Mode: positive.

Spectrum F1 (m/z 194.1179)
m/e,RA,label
194.1176,1000,C11H16NO2+ precursor
135.0441,593,C8H7O2+ (loss of C3H9N)
58.0656,195,C3H8N+ (loss of C8H8O2)
188.9245,160,
89.0599,124,
138.0659,103,
133.0861,26,
170.9143,25,
113.9635,19,
133.0645,17,
107.0490,14,
158.1017,13,
-> Tentatively (4-carboxyphenyl)methyl-trimethylazanium, C[N+](C)(C)Cc1ccc(C(=O)O)cc1 or a related isomer (C11H16NO2, [M]+). It comes off at 114 s.
Structure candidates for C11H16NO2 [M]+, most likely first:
- (4-carboxyphenyl)methyl-trimethylazanium, C[N+](C)(C)Cc1ccc(C(=O)O)cc1, p=49%
- (3-carboxyphenyl)methyl-trimethylazanium, C[N+](C)(C)Cc1cccc(C(=O)O)c1, p=3%
- none of these, p=48%

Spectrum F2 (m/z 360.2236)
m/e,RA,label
87.0442,1000,C4H7O2+
131.0703,241,C6H11O3+
86.0966,115,C5H12N+
118.0864,49,C5H12NO2+
72.0811,48,C4H10N+
113.0594,46,C6H9O2+
215.1396,44,
219.1232,41,
133.0858,39,
175.0973,37,
89.0599,35,
182.1293,34,
73.0651,28,
188.9802,26,
197.1279,24,
183.1138,22,
-> Ion formula probably C14H34NO9+. Another ion of the same compound would help confirm this. It comes off at 115 s.

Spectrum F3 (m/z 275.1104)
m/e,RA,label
245.0999,1000,C9H18NaO6+ (loss of CH2O)
275.1102,790,C10H20NaO7+ precursor
217.1042,54,C8H18NaO5+ (loss of C2H2O2)
242.0747,45,
188.0704,42,
-> Ion formula probably C10H20NaO7+. It comes off at 118 s.

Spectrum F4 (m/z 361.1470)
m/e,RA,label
87.0442,1000,C4H7O2+
361.1469,524,C14H26NaO9+ precursor
131.0704,211,C6H11O3+
219.1235,96,C10H19O5+ (loss of C4H7NaO4)
89.0597,95,C4H9O2+
88.0476,71,
113.0596,55,C6H9O2+
73.0287,29,
86.0966,28,
303.1413,27,
69.0340,27,
133.0859,26,
73.0650,23,
95.0492,22,
117.0912,21,
-> Ion formula probably C14H26NaO9+. It comes off at 122 s.
Structure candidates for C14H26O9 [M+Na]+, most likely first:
- CC(=O)OCCOCCOCCOCCOCCOCC(=O)O, p=48%
- none of these, p=52%

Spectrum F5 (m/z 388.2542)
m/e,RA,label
87.0442,1000,C4H7O2+
131.0704,349,C6H11O3+
219.1231,160,
89.0598,150,C4H9O2+
113.0598,110,C6H9O2+
307.1746,98,C14H27O7+ (loss of C2H11NO2)
175.0968,92,C8H15O4+
103.0391,89,C4H7O3+
133.0857,72,
73.0651,27,
370.2455,27,
117.0909,24,
388.2543,23,C16H38NO9+ precursor
95.0491,20,
-> [M+NH4]+ of C16H34O9; best candidate, uncertain: Octaethylene glycol, OCCOCCOCCOCCOCCOCCOCCOCCO. Likely class: Organooxygen compounds. It comes off at 117 s.
Structure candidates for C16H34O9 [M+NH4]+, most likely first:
- Octaethylene glycol, OCCOCCOCCOCCOCCOCCOCCOCCO, p=65%
- none of these, p=35%

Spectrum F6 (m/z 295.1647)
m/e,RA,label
295.1651,1000,C15H23N2O4+ precursor
136.0758,659,C8H10NO+ (loss of C7H13NO3)
195.1132,296,C10H15N2O2+ (loss of C5H8O2)
101.0597,102,C5H9O2+ (loss of C10H14N2O2)
133.0760,45,
55.0547,44,C4H7+
86.0964,24,
95.0601,20,
119.0494,18,
137.0792,18,
121.0647,17,
87.0441,17,
83.0491,16,
91.0543,16,
177.1022,16,
131.0856,15,
133.0858,15,
-> [M+H]+ of C15H22N2O4; probably H-Tyr-Leu-OH, CC(C)CC(NC(=O)C(N)Cc1ccc(O)cc1)C(=O)O or a near isomer. Likely class: Carboxylic acids and derivatives. It comes off at 120 s.
Structure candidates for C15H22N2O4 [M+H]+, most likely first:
- H-Tyr-Ile-OH, CCC(C)C(NC(=O)C(N)Cc1ccc(O)cc1)C(=O)O, p=15%
- H-Tyr-Leu-OH, CC(C)CC(NC(=O)C(N)Cc1ccc(O)cc1)C(=O)O, p=9%
- none of these, p=76%

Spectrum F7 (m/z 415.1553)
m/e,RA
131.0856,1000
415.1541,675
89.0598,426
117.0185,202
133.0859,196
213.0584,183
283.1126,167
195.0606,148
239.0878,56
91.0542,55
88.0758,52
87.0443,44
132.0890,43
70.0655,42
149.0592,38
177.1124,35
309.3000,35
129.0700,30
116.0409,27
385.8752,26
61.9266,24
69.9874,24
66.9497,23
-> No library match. Formula: undetermined. Losses from the precursor: C5H8O4 to 283.1126. Fragments with one fitting formula: 131.0856 C10H11+, 117.0185 C4H5O4+, 91.0542 C7H7+, 89.0598 C4H9O2+, 88.0758 C4H10NO+. Often a marker: 89.0598 (polyethylene glycol unit); isomers are possible. It comes off at 120 s.

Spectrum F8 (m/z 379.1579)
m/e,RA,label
379.1572,1000,C14H28NaO10+ precursor
361.1472,784,C14H26NaO9+ (loss of H2O)
261.1306,157,C10H22NaO6+ (loss of C4H6O4)
351.8593,37,
274.7162,34,
60.0660,34,
-> Ion formula C14H28NaO10+; adduct and structure open. This scan alone may not settle the call. It comes off at 114 s.

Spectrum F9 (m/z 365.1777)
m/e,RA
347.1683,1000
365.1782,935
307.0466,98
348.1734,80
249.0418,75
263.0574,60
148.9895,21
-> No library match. Candidate ion formulas, none certain: C20H29O4S+ (score 0.14, explains 36%). Losses from the precursor: H2O to 347.1683. It comes off at 114 s.

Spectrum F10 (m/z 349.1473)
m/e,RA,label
317.1207,1000,C12H22NaO8+ (loss of CH4O)
349.1475,806,C13H26NaO9+ precursor
275.1097,188,C10H20NaO7+ (loss of C3H6O2)
318.1242,79,
231.0846,45,C8H16NaO6+ (loss of C5H10O3)
273.0948,37,
221.0699,33,
177.0435,30,
-> C13H26NaO9+; most likely C13H26O9 as [M+Na]+. No structure assigned. It comes off at 119 s.

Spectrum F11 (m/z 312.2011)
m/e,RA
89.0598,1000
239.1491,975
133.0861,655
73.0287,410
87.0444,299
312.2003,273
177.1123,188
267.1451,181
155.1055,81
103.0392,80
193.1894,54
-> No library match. Candidate ion formulas, none certain: C13H30NO7+ (score 0.73, explains 83%). Under C13H30NO7+: assigned ions: 239.1491 C10H23O6+, 103.0392 C4H7O3+, 89.0598 C4H9O2+, 87.0444 C4H7O2+, 73.0287 C3H5O2+. It comes off at 123 s.

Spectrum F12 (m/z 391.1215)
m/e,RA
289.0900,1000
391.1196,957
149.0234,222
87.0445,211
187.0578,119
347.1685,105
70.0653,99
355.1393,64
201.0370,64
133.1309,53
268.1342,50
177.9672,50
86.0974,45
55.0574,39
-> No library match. Formula: undetermined. Fragments with one fitting formula: 87.0445 C4H7O2+, 70.0653 C4H8N+. It comes off at 126 s.

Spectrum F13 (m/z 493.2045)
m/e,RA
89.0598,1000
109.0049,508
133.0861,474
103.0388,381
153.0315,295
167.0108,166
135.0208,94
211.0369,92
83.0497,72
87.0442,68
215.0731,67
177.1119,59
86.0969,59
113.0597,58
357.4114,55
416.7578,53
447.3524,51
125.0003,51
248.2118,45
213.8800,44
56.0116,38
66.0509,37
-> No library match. Candidate ion formulas, none certain: C23H34NaO10+ (score 0.27, explains 81%). Fragments with one fitting formula: 113.0597 C6H9O2+, 103.0388 C4H7O3+, 89.0598 C4H9O2+, 87.0442 C4H7O2+, 86.0969 C5H12N+, 83.0497 C5H7O+. Often a marker: 89.0598 (polyethylene glycol unit); isomers are possible. It comes off at 125 s.

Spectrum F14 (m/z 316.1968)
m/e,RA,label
87.0442,1000,C4H7O2+
259.1160,308,
175.0966,178,
86.0966,165,C5H12N+
72.0810,62,C4H10N+
88.9322,44,
-> Ion formula probably C12H30NO8+. Another ion of the same compound would help confirm this. It comes off at 118 s.

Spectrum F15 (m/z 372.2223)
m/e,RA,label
89.0599,1000,C4H9O2+
133.0860,709,
87.0442,371,C4H7O2+
99.0441,160,C5H7O2+
163.0972,123,C7H15O4+
103.0391,114,C4H7O3+
73.0288,87,C3H5O2+
291.3032,87,
326.2777,80,
175.0957,79,C8H15O4+ (loss of C7H19NO5)
123.1313,71,
77.9467,69,
72.0689,67,
129.8304,66,
102.0019,64,
195.9126,64,
-> C15H34NO9+; most likely C15H30O9 as [M+NH4]+. No structure assigned. It comes off at 117 s.
Structure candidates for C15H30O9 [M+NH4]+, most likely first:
- O=C(O)CCOCCOCCOCCOCCOCCOCCO, p=23%
- COC(=O)COCCOCCOCCOCCOCCOCCO, p=10%
- none of these, p=67%

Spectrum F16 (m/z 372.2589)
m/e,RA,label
89.0597,1000,C4H9O2+
133.0862,889,
327.2018,107,C14H31O8+ (loss of C2H7N)
71.0495,101,C4H7O+
285.7724,56,
-> Ion formula probably C16H38NO8+. It comes off at 114 s.
Structure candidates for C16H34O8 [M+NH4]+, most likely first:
- OCCCC(OCCCCOCCOCCO)OCCOCCO, p=10%
- CCOCCOCCOCCOCCOCCOCCOCCO, p=4%
- CCCCOC(O)COCCOCCOCCOCCOCCO, p=3%
- none of these, p=83%

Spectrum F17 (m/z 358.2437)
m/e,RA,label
87.0442,1000,C4H7O2+
175.0966,349,C8H15O4+ (loss of C7H21NO4)
89.0598,265,C4H9O2+
239.1491,184,C10H23O6+ (loss of C5H13NO2)
131.0704,164,C6H11O3+
133.0861,141,
263.1494,83,C12H23O6+ (loss of C3H13NO2)
177.1124,60,
269.1606,54,C11H25O7+ (loss of C4H11NO)
251.1491,50,
116.0708,42,
157.0859,35,
103.0755,29,
358.2435,27,C15H36NO8+ precursor
73.0286,26,
86.0966,25,
-> Ion formula probably C15H36NO8+. The call may need more than this one scan. It comes off at 121 s.
Structure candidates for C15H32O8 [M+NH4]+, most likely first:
- COCCOCCOCCOCCOCCOCCOCCO, p=20%
- none of these, p=80%

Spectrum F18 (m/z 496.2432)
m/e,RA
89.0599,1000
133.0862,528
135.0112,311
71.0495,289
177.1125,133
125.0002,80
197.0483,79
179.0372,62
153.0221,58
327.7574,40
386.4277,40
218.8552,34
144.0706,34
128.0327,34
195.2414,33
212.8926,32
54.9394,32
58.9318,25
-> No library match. Formula: undetermined. Fragments with one fitting formula: 89.0599 C4H9O2+, 71.0495 C4H7O+. Often a marker: 89.0599 (polyethylene glycol unit); isomers are possible. It comes off at 125 s.

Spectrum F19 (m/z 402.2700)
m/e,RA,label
202.1075,1000,C9H16NO4+
89.0598,961,C4H9O2+
133.0861,621,
123.1169,379,C9H15+
357.2133,360,C15H33O9+ (loss of C2H7N)
177.1127,273,
145.0498,257,C6H9O4+
87.0441,194,C4H7O2+
101.0598,169,C5H9O2+
131.0708,82,C6H11O3+
163.0962,72,C7H15O4+
283.1748,71,C12H27O7+ (loss of C5H13NO2)
81.0704,57,C6H9+
103.0389,53,C4H7O3+
70.0655,52,
75.0447,46,C3H7O2+
84.0811,45,
97.0648,42,C6H9O+
95.0861,42,C7H11+
194.8746,42,
102.0912,40,
270.2786,40,
86.0965,38,
71.0758,34,
57.0341,33,
58.9640,32,
57.9312,30,
-> Ion formula probably C17H40NO9+. It comes off at 125 s.

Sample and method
Organism: Homo sapiens
Acquired on: Q Exactive
Study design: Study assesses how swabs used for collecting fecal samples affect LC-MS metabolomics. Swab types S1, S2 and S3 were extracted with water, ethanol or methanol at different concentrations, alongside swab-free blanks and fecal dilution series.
Sample metadata: extract: 100% water; method: C18 RP-UHPLC Q Exactive positive; swab type: S1; material: feces
Data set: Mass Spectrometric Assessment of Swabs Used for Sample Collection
